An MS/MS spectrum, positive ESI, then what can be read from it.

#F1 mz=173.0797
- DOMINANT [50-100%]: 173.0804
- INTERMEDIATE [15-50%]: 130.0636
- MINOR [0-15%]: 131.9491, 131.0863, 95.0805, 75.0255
Tentative formulas, best first: C8H13O4+ (score 0.09, explains 33%). Elutes at 12.0 min.

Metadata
Species: Mus musculus
Acquired on: maXis
Preparation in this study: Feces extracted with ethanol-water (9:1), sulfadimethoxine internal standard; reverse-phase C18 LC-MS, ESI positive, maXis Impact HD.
Strain: C57Bl/6
Extract: ethanol-water (9:1)
Material: feces
Time: 6 months
Antibiotics: none
Treatment: high-fat diet
Health: NASH, obese, no b or t cells
Method: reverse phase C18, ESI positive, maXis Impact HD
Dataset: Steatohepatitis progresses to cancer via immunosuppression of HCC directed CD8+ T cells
